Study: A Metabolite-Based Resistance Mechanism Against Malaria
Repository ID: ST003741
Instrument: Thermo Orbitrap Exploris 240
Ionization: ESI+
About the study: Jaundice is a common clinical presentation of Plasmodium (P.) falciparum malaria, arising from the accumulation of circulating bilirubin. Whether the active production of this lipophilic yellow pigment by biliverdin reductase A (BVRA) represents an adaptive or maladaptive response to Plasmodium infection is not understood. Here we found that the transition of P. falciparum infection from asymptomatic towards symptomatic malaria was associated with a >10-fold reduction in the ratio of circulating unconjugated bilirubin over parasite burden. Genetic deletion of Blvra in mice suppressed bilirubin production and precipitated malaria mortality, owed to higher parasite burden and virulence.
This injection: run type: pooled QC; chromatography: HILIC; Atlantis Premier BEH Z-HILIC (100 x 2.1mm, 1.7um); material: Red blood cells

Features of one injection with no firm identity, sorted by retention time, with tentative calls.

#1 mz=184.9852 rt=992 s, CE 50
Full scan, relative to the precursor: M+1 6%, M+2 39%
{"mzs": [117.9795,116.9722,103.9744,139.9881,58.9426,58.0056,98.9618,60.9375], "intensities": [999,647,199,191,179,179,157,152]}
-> Likely inorganic or metal-containing ion.

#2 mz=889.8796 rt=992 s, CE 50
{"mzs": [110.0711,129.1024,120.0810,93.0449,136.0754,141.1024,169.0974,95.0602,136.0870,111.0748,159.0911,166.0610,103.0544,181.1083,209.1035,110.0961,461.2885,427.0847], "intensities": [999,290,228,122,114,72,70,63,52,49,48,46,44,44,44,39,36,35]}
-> Small ions: 136.0754 C8H10NO+, 129.1024 C6H13N2O+, 120.0810 C8H10N+, 110.0711 C5H8N3+, 93.0449 C5H5N2+. Possible markers: 120.0810 (phenylalanine immonium), 110.0711 (histidine immonium). The spectrum may be mixed.

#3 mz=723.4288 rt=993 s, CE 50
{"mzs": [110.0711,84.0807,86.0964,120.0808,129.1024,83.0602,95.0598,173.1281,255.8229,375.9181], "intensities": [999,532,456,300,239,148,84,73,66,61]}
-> Small ions: 129.1024 C6H13N2O+, 120.0808 C8H10N+, 110.0711 C5H8N3+, 86.0964 C5H12N+, 84.0807 C5H10N+. Possible markers: 120.0808 (phenylalanine immonium), 110.0711 (histidine immonium), 86.0964 (leucine or isoleucine immonium). The spectrum may be mixed.

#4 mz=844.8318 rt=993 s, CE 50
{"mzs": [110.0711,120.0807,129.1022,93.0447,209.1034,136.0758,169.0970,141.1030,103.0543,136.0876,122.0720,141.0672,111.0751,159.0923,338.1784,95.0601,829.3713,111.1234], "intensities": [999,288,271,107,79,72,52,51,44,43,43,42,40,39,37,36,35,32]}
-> Small ions: 136.0758 C8H10NO+, 129.1022 C6H13N2O+, 120.0807 C8H10N+, 110.0711 C5H8N3+, 93.0447 C5H5N2+. Possible markers: 120.0807 (phenylalanine immonium), 110.0711 (histidine immonium). The spectrum may be mixed.

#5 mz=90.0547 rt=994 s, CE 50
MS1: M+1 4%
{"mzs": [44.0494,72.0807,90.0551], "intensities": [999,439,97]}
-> Tentatively Alanine, CC(N)C(=O)O (C3H7NO2, [M+H]+). Likely class: Carboxylic acids and derivatives.
Structure candidates for C3H7NO2 [M+H]+, most likely first: Alanine, CC(N)C(=O)O (51%); Sarcosine, CNCC(=O)O (13%); something else (36%)

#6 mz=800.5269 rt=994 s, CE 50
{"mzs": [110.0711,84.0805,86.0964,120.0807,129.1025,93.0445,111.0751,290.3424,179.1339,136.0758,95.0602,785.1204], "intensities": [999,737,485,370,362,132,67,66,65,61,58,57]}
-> Small ions: 129.1025 C6H13N2O+, 120.0807 C8H10N+, 110.0711 C5H8N3+, 86.0964 C5H12N+, 84.0805 C5H10N+. Possible markers: 120.0807 (phenylalanine immonium), 110.0711 (histidine immonium), 86.0964 (leucine or isoleucine immonium). The spectrum may be mixed.

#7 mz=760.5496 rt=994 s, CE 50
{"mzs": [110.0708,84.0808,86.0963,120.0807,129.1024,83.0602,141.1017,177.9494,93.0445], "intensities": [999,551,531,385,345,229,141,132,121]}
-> Small ions: 129.1024 C6H13N2O+, 120.0807 C8H10N+, 110.0708 C5H8N3+, 86.0963 C5H12N+, 84.0808 C5H10N+. Possible markers: 120.0807 (phenylalanine immonium), 110.0708 (histidine immonium), 86.0963 (leucine or isoleucine immonium). The spectrum may be mixed.

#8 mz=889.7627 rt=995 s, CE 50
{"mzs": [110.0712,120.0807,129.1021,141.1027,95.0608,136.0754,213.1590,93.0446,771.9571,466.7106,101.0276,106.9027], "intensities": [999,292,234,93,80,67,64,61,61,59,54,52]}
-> Small ions: 136.0754 C8H10NO+, 129.1021 C6H13N2O+, 120.0807 C8H10N+, 110.0712 C5H8N3+, 95.0608 C5H7N2+. Possible markers: 120.0807 (phenylalanine immonium), 110.0712 (histidine immonium). The spectrum may be mixed.

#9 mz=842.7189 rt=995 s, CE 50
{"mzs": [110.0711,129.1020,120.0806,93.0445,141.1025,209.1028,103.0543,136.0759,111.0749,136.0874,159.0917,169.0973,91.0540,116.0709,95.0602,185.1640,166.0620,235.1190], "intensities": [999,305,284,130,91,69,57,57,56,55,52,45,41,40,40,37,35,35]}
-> Small ions: 141.1025 C7H13N2O+, 129.1020 C6H13N2O+, 120.0806 C8H10N+, 110.0711 C5H8N3+, 93.0445 C5H5N2+. Possible markers: 120.0806 (phenylalanine immonium), 110.0711 (histidine immonium). The spectrum may be mixed.

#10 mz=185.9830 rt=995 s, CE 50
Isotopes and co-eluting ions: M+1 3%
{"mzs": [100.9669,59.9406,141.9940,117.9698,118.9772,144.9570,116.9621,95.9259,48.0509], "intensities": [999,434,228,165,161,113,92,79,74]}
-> Likely inorganic or metal-containing ion.

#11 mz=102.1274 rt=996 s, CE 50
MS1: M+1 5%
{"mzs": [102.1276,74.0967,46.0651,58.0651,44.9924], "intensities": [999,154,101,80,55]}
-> Fragment formulas: 74.0967 C4H12N+, 58.0651 C3H8N+, 46.0651 C2H8N+. [M+H]+ of C6H15N, probably Triethylamine, CCN(CC)CC. Likely class: Organonitrogen compounds.
Structure candidates for C6H15N [M+H]+, most likely first: Triethylamine, CCN(CC)CC (71%); something else (29%)

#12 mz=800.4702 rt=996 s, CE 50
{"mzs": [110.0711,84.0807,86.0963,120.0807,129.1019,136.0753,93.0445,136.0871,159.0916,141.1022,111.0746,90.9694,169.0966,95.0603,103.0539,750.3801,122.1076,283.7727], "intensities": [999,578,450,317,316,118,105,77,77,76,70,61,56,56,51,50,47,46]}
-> Small ions: 129.1019 C6H13N2O+, 120.0807 C8H10N+, 110.0711 C5H8N3+, 86.0963 C5H12N+, 84.0807 C5H10N+. Possible markers: 120.0807 (phenylalanine immonium), 110.0711 (histidine immonium), 86.0963 (leucine or isoleucine immonium). The spectrum may be mixed.

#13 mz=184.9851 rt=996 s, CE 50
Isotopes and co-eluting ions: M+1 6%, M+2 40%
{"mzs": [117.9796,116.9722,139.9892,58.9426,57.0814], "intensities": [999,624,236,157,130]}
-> Likely inorganic or metal-containing ion.

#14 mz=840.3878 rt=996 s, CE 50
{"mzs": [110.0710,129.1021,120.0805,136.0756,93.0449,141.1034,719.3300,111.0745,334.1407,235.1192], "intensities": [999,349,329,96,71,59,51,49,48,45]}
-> Small ions: 136.0756 C8H10NO+, 129.1021 C6H13N2O+, 120.0805 C8H10N+, 110.0710 C5H8N3+, 93.0449 C5H5N2+. Possible markers: 120.0805 (phenylalanine immonium), 110.0710 (histidine immonium). The spectrum may be mixed.

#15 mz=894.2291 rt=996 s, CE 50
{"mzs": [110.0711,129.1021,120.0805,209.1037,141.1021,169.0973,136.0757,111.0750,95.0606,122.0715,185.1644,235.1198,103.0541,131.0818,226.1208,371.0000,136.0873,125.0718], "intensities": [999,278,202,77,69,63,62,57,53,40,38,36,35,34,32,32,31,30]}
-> Small ions: 169.0973 C8H13N2O2+, 141.1021 C7H13N2O+, 129.1021 C6H13N2O+, 120.0805 C8H10N+, 110.0711 C5H8N3+. Possible markers: 120.0805 (phenylalanine immonium), 110.0711 (histidine immonium). The spectrum may be mixed.

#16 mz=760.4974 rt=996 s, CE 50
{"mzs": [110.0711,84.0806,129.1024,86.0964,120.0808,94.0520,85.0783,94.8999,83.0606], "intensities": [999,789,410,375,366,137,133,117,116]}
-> Small ions: 129.1024 C6H13N2O+, 120.0808 C8H10N+, 110.0711 C5H8N3+, 86.0964 C5H12N+, 84.0806 C5H10N+. Possible markers: 120.0808 (phenylalanine immonium), 110.0711 (histidine immonium), 86.0964 (leucine or isoleucine immonium). The spectrum may be mixed.

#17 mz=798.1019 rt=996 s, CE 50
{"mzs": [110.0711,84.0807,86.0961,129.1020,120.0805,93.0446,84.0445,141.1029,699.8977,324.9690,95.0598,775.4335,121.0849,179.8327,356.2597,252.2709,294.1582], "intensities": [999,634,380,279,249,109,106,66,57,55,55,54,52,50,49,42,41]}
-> Small ions: 129.1020 C6H13N2O+, 120.0805 C8H10N+, 110.0711 C5H8N3+, 86.0961 C5H12N+, 84.0807 C5H10N+. Possible markers: 120.0805 (phenylalanine immonium), 110.0711 (histidine immonium), 86.0961 (leucine or isoleucine immonium). The spectrum may be mixed.

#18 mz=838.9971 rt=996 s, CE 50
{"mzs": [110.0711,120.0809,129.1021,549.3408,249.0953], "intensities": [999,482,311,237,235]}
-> Small ions: 129.1021 C6H13N2O+, 120.0809 C8H10N+, 110.0711 C5H8N3+. Possible markers: 120.0809 (phenylalanine immonium), 110.0711 (histidine immonium). The spectrum may be mixed.

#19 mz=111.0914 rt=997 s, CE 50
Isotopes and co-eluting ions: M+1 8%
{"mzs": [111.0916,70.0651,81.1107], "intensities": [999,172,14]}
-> Ion formula C6H11N2+; adduct and structure open. This scan alone may not settle the call.

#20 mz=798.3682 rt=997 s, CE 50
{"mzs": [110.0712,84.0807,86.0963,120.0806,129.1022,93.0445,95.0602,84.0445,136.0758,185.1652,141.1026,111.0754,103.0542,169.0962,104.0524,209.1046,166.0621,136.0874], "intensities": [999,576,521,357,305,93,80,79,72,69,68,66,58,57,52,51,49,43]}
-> Small ions: 129.1022 C6H13N2O+, 120.0806 C8H10N+, 110.0712 C5H8N3+, 86.0963 C5H12N+, 84.0807 C5H10N+. Possible markers: 120.0806 (phenylalanine immonium), 110.0712 (histidine immonium), 86.0963 (leucine or isoleucine immonium). The spectrum may be mixed.

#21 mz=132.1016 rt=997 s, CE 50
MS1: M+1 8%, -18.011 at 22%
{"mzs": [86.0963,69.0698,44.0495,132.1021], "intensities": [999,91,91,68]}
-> [M+H]+ of C6H13NO2; probably Leucine, CC(C)CC(N)C(=O)O or a near isomer. Likely class: Carboxylic acids and derivatives.
Structure candidates for C6H13NO2 [M+H]+, most likely first: Leucine, CC(C)CC(N)C(=O)O (82%); something else (18%)

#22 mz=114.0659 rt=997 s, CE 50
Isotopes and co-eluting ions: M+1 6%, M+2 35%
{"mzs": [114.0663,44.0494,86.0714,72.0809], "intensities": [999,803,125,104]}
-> Peaks explained: 86.0714 C3H8N3+, 44.0494 C2H6N+. [M+H]+ of C4H7N3O, probably Creatinine, CN1CC(=O)NC1=N. Likely class: Carboxylic acids and derivatives.
Structure candidates for C4H7N3O [M+H]+, most likely first: Creatinine, CN1CC(=O)NC1=N (87%); something else (13%)

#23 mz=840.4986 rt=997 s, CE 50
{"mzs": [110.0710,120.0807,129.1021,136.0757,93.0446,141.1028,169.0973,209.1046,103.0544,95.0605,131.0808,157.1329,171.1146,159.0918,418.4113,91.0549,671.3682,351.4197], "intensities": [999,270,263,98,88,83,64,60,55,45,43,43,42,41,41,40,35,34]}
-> Small ions: 136.0757 C8H10NO+, 129.1021 C6H13N2O+, 120.0807 C8H10N+, 110.0710 C5H8N3+, 93.0446 C5H5N2+. Possible markers: 120.0807 (phenylalanine immonium), 110.0710 (histidine immonium). The spectrum may be mixed.

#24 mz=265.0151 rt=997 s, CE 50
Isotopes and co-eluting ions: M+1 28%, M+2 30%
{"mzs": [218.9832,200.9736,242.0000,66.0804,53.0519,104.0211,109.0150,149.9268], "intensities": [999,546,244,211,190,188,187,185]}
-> Likely inorganic or metal-containing ion.

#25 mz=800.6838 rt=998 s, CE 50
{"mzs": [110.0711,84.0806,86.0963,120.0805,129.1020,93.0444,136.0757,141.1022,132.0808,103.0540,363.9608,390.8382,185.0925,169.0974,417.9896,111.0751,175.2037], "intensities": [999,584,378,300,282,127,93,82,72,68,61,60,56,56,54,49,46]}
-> Small ions: 129.1020 C6H13N2O+, 120.0805 C8H10N+, 110.0711 C5H8N3+, 86.0963 C5H12N+, 84.0806 C5H10N+. Possible markers: 120.0805 (phenylalanine immonium), 110.0711 (histidine immonium), 86.0963 (leucine or isoleucine immonium).
